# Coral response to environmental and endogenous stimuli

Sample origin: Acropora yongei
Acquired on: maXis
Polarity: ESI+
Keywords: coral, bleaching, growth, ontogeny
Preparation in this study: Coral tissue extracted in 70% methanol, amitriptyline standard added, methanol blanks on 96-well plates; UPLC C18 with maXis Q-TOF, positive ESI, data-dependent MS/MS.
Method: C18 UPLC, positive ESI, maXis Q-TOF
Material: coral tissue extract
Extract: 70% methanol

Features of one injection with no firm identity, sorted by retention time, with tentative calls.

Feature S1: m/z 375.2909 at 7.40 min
Peak: 95.083 / 1442
Peak: 109.065 / 1584 C7H9O+
Peak: 119.085 / 1559 C9H11+
Peak: 123.081 / 4495 C8H11O+
Peak: 131.083 / 1960
Peak: 149.098 / 1637 C10H13O+
Peak: 179.143 / 10000 C12H19O+
Peak: 205.160 / 1637 C14H21O+
Peak: 319.226 / 1948 C20H31O3+
Peak: 375.287 / 3040 C24H39O3+ (precursor)
Call: Best ion formula, uncertain: C24H39O3+.

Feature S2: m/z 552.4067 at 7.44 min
Peak: 104.108 / 3635 C5H14NO+
Peak: 163.013 / 572
Peak: 184.073 / 10000 C5H15NO4P+
Peak: 185.075 / 752
Peak: 240.098 / 458 C8H19NO5P+
Peak: 258.111 / 932
Peak: 271.129 / 441 C10H24O6P+
Peak: 357.239 / 632 C16H38O6P+
Peak: 369.334 / 578 C23H45O3+
Peak: 552.404 / 2566 C28H59NO7P+ (precursor)
Call: Likely formula C28H58NO7P ([M+H]+, ion C28H59NO7P+). Class: Glycerophospholipids.

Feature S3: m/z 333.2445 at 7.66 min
Peak: 105.070 / 5298 C8H9+
Peak: 107.050 / 9775 C7H7O+
Peak: 115.057 / 3513
Peak: 119.085 / 10000 C9H11+
Peak: 121.100 / 3599 C9H13+
Peak: 133.101 / 8384 C10H13+
Peak: 143.085 / 4817 C11H11+
Peak: 147.081 / 3853 C10H11O+
Peak: 161.098 / 3655 C11H13O+
Peak: 163.110 / 6177 C11H15O+
Call: Best ion formula, uncertain: C21H33O3+.

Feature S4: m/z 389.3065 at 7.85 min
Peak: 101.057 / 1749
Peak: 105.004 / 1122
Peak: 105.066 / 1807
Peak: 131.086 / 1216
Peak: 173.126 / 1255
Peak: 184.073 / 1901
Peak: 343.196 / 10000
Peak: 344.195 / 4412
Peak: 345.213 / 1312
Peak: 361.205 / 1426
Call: Best ion formula, uncertain: C25H41O3+. This ion alone may not settle the call. Some main peaks are unassigned, so the spectrum may be mixed.

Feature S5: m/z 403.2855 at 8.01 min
Peak: 111.046 / 1055 C6H7O2+
Peak: 179.141 / 1531
Peak: 184.072 / 1715
Peak: 273.145 / 1201 C15H22NaO3+
Peak: 274.145 / 1069
Peak: 281.189 / 884
Peak: 363.281 / 884
Peak: 371.252 / 976 C22H36NaO3+
Peak: 385.269 / 10000 C23H38NaO3+
Peak: 386.276 / 2335
Call: Best ion formula, uncertain: C23H40NaO4+. This scan alone may not settle the call.

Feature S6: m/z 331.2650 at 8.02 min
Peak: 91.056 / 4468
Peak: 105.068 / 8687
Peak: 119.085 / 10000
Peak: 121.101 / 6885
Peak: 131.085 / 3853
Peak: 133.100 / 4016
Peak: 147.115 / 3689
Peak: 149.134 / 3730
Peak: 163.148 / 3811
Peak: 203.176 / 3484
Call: Best ion formula, uncertain: C22H35O2+. Some main peaks are unassigned, so the spectrum may be mixed.

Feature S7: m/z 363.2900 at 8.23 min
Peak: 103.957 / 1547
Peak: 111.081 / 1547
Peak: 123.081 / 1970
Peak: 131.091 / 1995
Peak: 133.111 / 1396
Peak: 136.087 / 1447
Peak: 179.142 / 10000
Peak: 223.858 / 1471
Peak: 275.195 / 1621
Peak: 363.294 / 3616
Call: Best ion formula, uncertain: C23H39O3+. This scan alone may not settle the call.

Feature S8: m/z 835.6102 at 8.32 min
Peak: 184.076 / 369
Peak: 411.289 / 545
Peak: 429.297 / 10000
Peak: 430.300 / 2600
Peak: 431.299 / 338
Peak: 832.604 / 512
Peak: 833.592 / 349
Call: Best ion formula, uncertain: C50H84NaO8+. Class: Steroids and steroid derivatives.

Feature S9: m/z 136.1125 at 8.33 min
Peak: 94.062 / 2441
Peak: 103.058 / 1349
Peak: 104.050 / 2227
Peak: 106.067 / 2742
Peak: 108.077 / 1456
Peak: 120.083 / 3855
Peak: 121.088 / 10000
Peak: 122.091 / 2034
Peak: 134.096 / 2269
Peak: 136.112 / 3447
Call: Best ion formula, uncertain: C9H14N+. This scan alone may not settle the call.

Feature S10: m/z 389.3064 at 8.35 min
Peak: 109.066 / 2537 C7H9O+
Peak: 123.078 / 5391
Peak: 131.086 / 1486 C10H11+
Peak: 135.081 / 1836 C9H11O+
Peak: 135.116 / 1503 C10H15+
Peak: 159.114 / 1486
Peak: 177.127 / 3506 C12H17O+
Peak: 179.143 / 10000 C12H19O+
Peak: 180.145 / 2053
Peak: 389.303 / 1736 C25H41O3+ (precursor)
Call: Best ion formula, uncertain: C25H41O3+.

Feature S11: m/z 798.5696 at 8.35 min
Peak: 161.133 / 870 C12H17+
Peak: 184.073 / 10000 C5H15NO4P+
Peak: 185.077 / 851
Peak: 221.176 / 1721 C11H25O4+
Peak: 250.179 / 889 C15H24NO2+
Peak: 283.211 / 861
Peak: 325.140 / 765
Peak: 634.455 / 784 C37H65NO5P+
Peak: 796.548 / 765
Peak: 798.562 / 1597 C44H81NO9P+ (precursor)
Call: Probably PC 36:4;O, C44H80NO9P, as [M+H]+. This scan alone may not settle the call.

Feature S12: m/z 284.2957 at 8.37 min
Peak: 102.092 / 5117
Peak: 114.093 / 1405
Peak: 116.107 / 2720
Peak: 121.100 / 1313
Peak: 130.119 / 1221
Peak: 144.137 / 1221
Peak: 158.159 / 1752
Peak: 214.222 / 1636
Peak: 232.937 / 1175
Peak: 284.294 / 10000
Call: The ion is C18H38NO+.

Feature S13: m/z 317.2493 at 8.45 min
Peak: 91.054 / 6084 C7H7+
Peak: 105.069 / 6689 C8H9+
Peak: 107.085 / 10000 C8H11+
Peak: 119.086 / 7739 C9H11+
Peak: 121.101 / 8979 C9H13+
Peak: 131.086 / 9873 C10H11+
Peak: 133.102 / 5034 C10H13+
Peak: 135.118 / 6655 C10H15+
Peak: 145.102 / 6050 C11H13+
Peak: 147.116 / 6367 C11H15+
Call: Probably FA 20:5 methyl ester, C21H32O2, as [M+H]+.

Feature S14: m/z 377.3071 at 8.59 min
Peak: 105.071 / 1008 C8H9+
Peak: 109.067 / 1158 C7H9O+
Peak: 123.080 / 3274 C8H11O+
Peak: 135.078 / 1222
Peak: 161.131 / 995 C12H17+
Peak: 179.143 / 10000 C12H19O+
Peak: 180.146 / 1209
Peak: 321.239 / 2305 C20H33O3+
Peak: 359.267 / 919
Peak: 359.297 / 995 C24H39O2+
Call: Best ion formula, uncertain: C24H41O3+.

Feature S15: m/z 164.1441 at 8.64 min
Peak: 134.096 / 7998 C9H12N+
Peak: 135.103 / 10000
Peak: 135.127 / 1186
Peak: 136.109 / 1329
Peak: 137.117 / 961
Peak: 146.082 / 1207
Peak: 148.111 / 2474 C10H14N+
Peak: 149.118 / 1902
Peak: 150.124 / 981
Peak: 151.126 / 1084
Call: Likely formula C11H17N ([M+H]+, ion C11H18N+). This scan alone may not settle the call.
